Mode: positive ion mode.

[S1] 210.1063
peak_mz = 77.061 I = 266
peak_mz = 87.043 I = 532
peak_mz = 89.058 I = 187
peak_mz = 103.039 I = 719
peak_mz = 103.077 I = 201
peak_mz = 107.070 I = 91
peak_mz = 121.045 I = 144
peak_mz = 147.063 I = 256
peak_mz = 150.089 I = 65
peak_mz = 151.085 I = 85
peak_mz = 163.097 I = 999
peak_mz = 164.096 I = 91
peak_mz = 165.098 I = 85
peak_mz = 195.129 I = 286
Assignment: Small ions: 107.070 C4H11O3+, 103.039 C4H7O3+. RT = 1.0 min

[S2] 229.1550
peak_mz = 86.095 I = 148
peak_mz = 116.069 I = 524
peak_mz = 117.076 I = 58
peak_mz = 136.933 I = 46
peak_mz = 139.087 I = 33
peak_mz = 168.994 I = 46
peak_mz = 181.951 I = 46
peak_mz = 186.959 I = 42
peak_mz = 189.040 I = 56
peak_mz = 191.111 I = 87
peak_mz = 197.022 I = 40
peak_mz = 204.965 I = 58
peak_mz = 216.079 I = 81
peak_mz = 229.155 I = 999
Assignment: Ion formula C11H21N2O3+; adduct and structure open. This scan alone may not settle the call. RT = 1.7 min

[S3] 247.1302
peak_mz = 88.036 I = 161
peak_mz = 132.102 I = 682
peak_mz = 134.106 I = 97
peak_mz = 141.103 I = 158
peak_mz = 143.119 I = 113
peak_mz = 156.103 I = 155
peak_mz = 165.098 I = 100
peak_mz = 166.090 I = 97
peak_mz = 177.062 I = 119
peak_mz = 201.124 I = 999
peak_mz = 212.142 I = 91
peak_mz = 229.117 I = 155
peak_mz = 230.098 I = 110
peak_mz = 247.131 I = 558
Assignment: Candidate ion formulas, none certain: C10H19N2O5+ (54% of fragment height). The first would be C10H18N2O5 as [M+H]+. Losses from the precursor: CH2O2 to 201.124. Small ions: 143.119 C7H15N2O+, 141.103 C7H13N2O+. RT = 0.9 min

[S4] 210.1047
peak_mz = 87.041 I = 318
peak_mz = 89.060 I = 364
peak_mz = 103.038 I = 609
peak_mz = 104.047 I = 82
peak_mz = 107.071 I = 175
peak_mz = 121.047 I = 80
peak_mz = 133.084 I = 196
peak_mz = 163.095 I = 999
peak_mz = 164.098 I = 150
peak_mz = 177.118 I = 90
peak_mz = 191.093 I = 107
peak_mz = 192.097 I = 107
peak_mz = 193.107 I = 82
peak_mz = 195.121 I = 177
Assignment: Not annotated. RT = 0.9 min

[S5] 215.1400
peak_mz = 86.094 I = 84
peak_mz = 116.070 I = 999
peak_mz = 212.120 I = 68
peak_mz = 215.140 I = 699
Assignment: C10H19N2O3+; most likely C10H18N2O3 as [M+H]+. No structure assigned. This scan alone may not settle the call. RT = 0.7 min

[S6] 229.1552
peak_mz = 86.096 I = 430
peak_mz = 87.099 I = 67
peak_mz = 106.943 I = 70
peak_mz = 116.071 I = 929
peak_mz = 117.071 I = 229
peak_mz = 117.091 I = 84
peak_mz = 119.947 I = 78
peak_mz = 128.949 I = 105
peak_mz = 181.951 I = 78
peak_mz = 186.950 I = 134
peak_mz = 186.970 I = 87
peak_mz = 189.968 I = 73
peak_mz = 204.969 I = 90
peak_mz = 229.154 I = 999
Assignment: C11H21N2O3+; most likely C11H20N2O3 as [M+H]+. No structure assigned. This scan alone may not settle the call. RT = 1.7 min.
Chance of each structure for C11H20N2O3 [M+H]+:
  H-Ile-Pro-OH, CCC(C)C(N)C(=O)N1CCCC1C(=O)O 0.06
  Leucylproline, CC(C)CC(N)C(=O)N1CCCC1C(=O)O 0.05
  not listed 0.89

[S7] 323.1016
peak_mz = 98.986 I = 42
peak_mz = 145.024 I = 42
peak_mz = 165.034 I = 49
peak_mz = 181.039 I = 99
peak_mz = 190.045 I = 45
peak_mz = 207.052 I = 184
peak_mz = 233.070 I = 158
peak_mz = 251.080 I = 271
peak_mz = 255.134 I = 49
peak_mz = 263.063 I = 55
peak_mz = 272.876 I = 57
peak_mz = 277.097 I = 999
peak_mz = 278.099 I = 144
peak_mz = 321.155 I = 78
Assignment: Reads as metal adduct ion. RT = 1.8 min

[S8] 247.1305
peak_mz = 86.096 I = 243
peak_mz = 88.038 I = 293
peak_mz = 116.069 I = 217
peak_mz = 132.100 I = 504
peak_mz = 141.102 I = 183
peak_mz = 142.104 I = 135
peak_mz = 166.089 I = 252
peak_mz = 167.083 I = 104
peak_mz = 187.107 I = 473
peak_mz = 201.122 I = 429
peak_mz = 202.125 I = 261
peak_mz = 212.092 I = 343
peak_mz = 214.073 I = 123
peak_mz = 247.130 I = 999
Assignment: Best ion formula, uncertain: C10H19N2O5+. This scan alone may not settle the call. RT = 1.0 min

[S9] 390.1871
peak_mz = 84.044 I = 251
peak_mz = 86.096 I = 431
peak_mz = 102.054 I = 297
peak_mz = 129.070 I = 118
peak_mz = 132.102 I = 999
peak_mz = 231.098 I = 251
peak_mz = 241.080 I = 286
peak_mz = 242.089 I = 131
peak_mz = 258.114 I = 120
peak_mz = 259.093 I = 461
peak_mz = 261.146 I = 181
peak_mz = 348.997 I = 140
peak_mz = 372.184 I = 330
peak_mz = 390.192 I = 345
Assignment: C16H28N3O8+; most likely C16H27N3O8 as [M+H]+. No structure assigned. This scan alone may not settle the call. RT = 2.0 min.
Chance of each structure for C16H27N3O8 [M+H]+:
  Glu-Glu-Ile, CCC(C)C(NC(=O)C(CCC(=O)O)NC(=O)C(N)CCC(=O)O)C(=O)O 0.13
  Glu-Glu-Leu, CC(C)CC(NC(=O)C(CCC(=O)O)NC(=O)C(N)CCC(=O)O)C(=O)O 0.10
  not listed 0.77

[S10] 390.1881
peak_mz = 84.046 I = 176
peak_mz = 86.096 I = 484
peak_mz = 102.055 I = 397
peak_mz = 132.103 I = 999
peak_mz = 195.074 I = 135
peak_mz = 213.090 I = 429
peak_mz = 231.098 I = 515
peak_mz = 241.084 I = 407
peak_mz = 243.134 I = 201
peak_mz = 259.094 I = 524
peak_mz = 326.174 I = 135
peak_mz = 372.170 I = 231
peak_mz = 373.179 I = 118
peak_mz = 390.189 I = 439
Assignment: C16H28N3O8+; most likely C16H27N3O8 as [M+H]+. No structure assigned. This scan alone may not settle the call. RT = 2.0 min.
Chance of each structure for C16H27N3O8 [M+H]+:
  Glu-Glu-Ile, CCC(C)C(NC(=O)C(CCC(=O)O)NC(=O)C(N)CCC(=O)O)C(=O)O 0.13
  Glu-Glu-Leu, CC(C)CC(NC(=O)C(CCC(=O)O)NC(=O)C(N)CCC(=O)O)C(=O)O 0.10
  not listed 0.77

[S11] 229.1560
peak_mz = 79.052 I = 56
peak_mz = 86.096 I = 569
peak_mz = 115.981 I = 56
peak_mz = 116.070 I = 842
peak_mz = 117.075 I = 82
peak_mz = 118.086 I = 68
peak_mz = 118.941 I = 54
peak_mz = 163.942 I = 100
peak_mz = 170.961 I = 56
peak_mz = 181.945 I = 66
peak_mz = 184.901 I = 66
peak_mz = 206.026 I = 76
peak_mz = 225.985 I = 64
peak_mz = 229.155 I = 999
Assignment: C11H21N2O3+; most likely C11H20N2O3 as [M+H]+. No structure assigned. Class: Carboxylic acids and derivatives. This scan alone may not settle the call. RT = 1.8 min.
Chance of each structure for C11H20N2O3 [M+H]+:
  H-Ile-Pro-OH, CCC(C)C(N)C(=O)N1CCCC1C(=O)O 0.16
  Leucylproline, CC(C)CC(N)C(=O)N1CCCC1C(=O)O 0.11
  not listed 0.73

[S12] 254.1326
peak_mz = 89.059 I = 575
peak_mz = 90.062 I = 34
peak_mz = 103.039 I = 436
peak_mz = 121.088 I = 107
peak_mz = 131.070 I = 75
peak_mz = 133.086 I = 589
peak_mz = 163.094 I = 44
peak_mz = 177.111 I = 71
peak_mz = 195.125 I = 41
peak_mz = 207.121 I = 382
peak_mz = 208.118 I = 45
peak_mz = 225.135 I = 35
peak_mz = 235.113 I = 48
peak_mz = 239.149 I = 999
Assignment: Small ions: 103.039 C4H7O3+, 89.059 C4H9O2+. Often a marker: 89.059 (polyethylene glycol unit); isomers are possible. RT = 1.8 min

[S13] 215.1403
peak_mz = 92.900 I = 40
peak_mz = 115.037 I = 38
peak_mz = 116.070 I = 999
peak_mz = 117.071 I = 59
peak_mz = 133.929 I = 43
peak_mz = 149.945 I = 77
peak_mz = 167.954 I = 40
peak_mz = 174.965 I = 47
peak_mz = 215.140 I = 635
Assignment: Candidate ion formulas, none certain: C10H19N2O3+ (39% of fragment height). Small ions: 116.070 C5H10NO2+. RT = 0.7 min

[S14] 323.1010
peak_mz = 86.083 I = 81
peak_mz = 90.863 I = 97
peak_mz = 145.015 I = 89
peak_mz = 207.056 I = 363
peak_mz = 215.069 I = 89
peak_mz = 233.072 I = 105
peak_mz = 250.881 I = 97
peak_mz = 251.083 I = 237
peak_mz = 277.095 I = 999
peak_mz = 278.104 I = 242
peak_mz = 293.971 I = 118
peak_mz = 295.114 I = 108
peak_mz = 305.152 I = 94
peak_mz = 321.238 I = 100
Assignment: Reads as metal adduct ion. RT = 1.8 min

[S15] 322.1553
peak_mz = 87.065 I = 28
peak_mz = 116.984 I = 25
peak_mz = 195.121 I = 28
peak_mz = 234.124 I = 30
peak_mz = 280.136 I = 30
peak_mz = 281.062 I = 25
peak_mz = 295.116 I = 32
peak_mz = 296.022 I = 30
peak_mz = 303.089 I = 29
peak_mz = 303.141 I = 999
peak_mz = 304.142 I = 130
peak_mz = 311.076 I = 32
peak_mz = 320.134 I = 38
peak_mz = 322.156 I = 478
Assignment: Best ion formula, uncertain: C19H20N3O2+. RT = 2.0 min

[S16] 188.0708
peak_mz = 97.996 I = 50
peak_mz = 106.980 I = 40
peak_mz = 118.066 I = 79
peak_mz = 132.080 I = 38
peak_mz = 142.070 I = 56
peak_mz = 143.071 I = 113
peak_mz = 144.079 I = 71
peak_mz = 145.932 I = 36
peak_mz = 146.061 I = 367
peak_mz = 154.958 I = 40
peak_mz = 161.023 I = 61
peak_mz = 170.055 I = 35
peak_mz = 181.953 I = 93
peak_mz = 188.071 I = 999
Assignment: Ion formula C11H10NO2+; adduct and structure open. RT = 1.5 min

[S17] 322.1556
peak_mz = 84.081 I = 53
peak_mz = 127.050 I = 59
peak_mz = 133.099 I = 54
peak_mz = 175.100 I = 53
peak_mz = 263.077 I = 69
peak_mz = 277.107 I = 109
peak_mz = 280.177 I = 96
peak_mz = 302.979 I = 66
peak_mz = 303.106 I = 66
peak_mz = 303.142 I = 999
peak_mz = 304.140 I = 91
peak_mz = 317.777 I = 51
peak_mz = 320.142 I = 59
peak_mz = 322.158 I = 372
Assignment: Best ion formula, uncertain: C19H20N3O2+. RT = 2.0 min

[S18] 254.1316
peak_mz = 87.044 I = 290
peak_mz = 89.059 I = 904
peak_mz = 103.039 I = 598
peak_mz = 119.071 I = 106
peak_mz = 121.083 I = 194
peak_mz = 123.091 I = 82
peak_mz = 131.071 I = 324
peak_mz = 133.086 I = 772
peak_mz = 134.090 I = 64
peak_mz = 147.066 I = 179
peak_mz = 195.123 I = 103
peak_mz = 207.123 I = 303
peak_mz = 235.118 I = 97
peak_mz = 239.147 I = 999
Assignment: Likely magnesium adduct ion: MgC8H21N3O3Na+. RT = 1.8 min

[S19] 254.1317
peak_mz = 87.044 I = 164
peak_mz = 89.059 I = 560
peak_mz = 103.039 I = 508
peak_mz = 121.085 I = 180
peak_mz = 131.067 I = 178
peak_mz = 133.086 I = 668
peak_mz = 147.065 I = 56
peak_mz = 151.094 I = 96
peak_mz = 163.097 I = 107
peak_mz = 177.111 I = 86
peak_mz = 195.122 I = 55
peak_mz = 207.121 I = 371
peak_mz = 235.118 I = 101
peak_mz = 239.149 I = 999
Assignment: Unknown. RT = 1.9 min

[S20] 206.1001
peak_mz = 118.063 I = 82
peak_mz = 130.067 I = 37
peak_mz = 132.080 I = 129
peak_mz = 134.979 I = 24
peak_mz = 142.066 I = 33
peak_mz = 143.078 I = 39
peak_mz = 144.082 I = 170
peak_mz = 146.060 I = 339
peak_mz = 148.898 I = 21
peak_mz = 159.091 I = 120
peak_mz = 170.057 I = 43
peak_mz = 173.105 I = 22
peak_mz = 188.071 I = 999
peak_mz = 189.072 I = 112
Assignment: Small ions: 132.080 C9H10N+. RT = 1.5 min

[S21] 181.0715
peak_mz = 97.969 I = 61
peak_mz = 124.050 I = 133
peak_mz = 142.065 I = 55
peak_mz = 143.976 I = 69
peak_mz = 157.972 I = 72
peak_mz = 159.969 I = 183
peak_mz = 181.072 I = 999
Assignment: Ion formula C7H9N4O2+; adduct and structure open. RT = 1.6 min

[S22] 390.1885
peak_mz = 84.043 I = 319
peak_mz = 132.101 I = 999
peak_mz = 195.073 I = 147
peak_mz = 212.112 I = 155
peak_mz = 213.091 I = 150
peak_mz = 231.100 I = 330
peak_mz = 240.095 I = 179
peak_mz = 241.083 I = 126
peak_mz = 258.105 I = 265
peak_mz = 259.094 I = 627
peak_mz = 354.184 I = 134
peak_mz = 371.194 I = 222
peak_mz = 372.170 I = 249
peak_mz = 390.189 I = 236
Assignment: C16H28N3O8+; most likely C16H27N3O8 as [M+H]+. No structure assigned. This scan alone may not settle the call. RT = 1.9 min.
Chance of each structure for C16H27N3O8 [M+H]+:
  Glu-Glu-Ile, CCC(C)C(NC(=O)C(CCC(=O)O)NC(=O)C(N)CCC(=O)O)C(=O)O 0.13
  Glu-Glu-Leu, CC(C)CC(NC(=O)C(CCC(=O)O)NC(=O)C(N)CCC(=O)O)C(=O)O 0.10
  not listed 0.77

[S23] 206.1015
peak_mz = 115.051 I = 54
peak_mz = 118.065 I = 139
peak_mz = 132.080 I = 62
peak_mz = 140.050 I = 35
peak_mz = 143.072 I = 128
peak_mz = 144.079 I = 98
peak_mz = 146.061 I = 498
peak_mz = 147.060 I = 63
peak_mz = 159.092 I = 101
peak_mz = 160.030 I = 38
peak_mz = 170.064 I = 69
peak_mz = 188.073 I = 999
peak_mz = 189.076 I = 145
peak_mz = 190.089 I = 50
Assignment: Small ions: 118.065 C8H8N+. RT = 1.4 min

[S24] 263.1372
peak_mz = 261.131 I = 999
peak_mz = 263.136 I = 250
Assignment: Best ion formula, uncertain: C12H20N2NaO3+. This ion alone may not settle the call. RT = 1.8 min

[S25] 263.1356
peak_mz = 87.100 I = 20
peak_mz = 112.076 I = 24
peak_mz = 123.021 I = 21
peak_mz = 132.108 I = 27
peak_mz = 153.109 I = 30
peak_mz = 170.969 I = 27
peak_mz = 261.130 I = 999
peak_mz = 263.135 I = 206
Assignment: Best ion formula, uncertain: C12H20N2NaO3+. This ion alone may not settle the call. RT = 1.8 min

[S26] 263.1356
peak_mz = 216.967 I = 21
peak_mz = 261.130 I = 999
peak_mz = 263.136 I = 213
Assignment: Best ion formula, uncertain: C12H20N2NaO3+. This ion alone may not settle the call. RT = 1.8 min

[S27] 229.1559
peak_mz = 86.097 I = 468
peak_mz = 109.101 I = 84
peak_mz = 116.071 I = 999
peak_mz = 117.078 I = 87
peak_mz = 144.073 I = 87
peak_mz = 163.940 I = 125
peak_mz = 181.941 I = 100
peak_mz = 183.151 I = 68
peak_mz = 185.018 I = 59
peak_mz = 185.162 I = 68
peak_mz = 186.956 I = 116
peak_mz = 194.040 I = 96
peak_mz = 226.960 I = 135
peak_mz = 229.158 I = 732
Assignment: Candidate ion formulas, none certain: C11H21N2O3+ (40% of fragment height). Small ions: 116.071 C5H10NO2+, 109.101 C8H13+, 86.097 C5H12N+. Often a marker: 86.097 (leucine or isoleucine immonium); isomers are possible. RT = 1.7 min

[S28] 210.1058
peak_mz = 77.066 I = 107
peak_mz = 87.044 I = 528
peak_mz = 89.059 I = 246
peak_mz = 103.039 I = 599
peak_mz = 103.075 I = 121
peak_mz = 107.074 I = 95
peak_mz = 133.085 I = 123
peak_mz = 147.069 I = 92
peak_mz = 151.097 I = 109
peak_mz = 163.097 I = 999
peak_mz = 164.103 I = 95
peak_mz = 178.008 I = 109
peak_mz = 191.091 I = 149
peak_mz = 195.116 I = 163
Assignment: No annotation. RT = 0.9 min

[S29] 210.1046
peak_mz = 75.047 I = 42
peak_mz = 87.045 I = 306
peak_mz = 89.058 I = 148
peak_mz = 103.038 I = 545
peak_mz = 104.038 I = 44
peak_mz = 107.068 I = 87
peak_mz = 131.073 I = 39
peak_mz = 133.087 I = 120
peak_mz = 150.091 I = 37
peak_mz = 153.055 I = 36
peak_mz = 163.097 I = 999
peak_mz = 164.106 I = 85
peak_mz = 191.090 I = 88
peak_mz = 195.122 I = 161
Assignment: No confident match or formula. RT = 1.0 min

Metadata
Organism: Homo sapiens
Mass spectrometer: maXis
Study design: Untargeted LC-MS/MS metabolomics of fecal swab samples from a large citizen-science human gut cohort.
Clinical group: unhealthy (not otherwise specified)
Extract: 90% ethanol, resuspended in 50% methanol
Material: feces
Study: AmericanGut3K dataset
MassIVE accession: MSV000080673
